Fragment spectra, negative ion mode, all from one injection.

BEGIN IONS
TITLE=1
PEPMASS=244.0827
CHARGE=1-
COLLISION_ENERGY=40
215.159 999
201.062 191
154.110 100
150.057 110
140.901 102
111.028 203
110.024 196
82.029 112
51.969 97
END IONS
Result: Tentative composition C10H14NO6-. Another ion of the same compound would help confirm this. Much of the strong signal is not assigned to this ion. The spectrum may be mixed. tR 128 s.

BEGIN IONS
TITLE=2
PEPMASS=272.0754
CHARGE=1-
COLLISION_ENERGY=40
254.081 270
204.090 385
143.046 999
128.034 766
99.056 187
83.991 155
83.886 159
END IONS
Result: Tentative composition C9H15NNaO7-. Another ion of the same compound would help confirm this. Much of the strong signal is not assigned to this ion. The spectrum may be mixed. tR 128 s.

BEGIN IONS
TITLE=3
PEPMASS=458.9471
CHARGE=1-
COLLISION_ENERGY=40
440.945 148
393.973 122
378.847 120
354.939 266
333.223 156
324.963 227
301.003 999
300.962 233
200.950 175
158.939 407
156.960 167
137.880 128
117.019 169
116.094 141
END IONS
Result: Reads as inorganic or metal-containing ion. tR 129 s.

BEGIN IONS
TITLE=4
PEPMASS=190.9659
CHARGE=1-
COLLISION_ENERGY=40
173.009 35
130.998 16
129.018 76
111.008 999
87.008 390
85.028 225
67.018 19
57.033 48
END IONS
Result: Tentative composition C5H3O6S-. A better scan would help confirm this. The spectrum may be mixed. tR 130 s.
Peak assignments: 87.008: C3H3O3- loss of C2O3S | 111.008: C5H3O3- loss of SO3

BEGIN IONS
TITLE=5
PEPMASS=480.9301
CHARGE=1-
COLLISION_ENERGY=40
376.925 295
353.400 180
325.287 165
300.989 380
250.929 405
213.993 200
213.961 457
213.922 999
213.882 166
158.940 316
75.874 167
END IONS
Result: Reads as inorganic or metal-containing ion. tR 130 s.

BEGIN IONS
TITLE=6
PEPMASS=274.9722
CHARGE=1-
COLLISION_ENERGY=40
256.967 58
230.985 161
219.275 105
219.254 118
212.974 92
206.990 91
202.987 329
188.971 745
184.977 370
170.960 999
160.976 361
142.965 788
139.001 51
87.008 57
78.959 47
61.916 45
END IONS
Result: Reads as inorganic or metal-containing ion. tR 130 s.

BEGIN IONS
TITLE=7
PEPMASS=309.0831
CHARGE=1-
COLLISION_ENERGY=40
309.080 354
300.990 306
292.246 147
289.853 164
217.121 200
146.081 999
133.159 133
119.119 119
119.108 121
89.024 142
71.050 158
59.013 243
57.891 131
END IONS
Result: Unknown. The spectrum may be mixed. tR 130 s.

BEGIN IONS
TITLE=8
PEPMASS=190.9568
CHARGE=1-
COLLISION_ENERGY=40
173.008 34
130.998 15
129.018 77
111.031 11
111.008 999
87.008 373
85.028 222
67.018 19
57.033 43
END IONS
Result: Not annotated. The spectrum may be mixed. tR 131 s.

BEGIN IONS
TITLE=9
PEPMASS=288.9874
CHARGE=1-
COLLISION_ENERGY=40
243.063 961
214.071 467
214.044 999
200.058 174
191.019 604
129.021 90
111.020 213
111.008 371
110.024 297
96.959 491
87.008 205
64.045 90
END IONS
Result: Unassigned. The spectrum may be mixed. tR 132 s.

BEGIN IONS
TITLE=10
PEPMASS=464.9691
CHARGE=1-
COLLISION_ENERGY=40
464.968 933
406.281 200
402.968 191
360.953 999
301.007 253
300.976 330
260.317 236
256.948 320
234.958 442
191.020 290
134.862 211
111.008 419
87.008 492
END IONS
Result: Unknown. tR 132 s.

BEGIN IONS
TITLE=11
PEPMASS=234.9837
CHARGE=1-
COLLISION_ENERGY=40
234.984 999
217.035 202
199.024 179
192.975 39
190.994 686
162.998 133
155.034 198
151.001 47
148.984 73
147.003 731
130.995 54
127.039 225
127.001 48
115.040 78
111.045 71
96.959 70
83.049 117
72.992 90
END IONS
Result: Losses from the precursor: CO2 to 190.994. tR 132 s.

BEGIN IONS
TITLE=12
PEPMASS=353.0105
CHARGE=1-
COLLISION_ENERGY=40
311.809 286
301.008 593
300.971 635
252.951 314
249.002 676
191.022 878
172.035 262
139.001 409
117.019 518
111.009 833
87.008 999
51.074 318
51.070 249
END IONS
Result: Not annotated. tR 132 s.

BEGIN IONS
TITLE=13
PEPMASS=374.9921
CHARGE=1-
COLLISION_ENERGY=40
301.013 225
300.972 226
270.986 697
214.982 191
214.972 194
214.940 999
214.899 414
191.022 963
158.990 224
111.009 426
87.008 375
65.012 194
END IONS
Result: Unassigned. The spectrum may be mixed. tR 133 s.

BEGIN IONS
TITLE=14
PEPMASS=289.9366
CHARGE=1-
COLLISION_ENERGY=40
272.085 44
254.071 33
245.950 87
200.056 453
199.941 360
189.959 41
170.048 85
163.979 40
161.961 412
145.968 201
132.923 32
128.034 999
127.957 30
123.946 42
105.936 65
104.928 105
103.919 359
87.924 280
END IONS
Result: Reads as inorganic or metal-containing ion. tR 133 s.

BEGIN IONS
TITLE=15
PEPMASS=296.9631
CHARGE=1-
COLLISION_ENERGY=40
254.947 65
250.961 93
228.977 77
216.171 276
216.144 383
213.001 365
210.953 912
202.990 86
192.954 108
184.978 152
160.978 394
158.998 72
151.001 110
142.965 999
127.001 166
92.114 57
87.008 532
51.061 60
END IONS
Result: Reads as inorganic or metal-containing ion. The spectrum may be mixed. tR 134 s.

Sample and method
Species: Triticum aestivum
Instrument: Thermo Q Exactive HF-X Orbitrap
This injection: method: negative polarity, C18; extract: 80% methanol; material: grain; strain: Zhoumai 22; cultivar: ZM22; sample source: wheat grains
Project: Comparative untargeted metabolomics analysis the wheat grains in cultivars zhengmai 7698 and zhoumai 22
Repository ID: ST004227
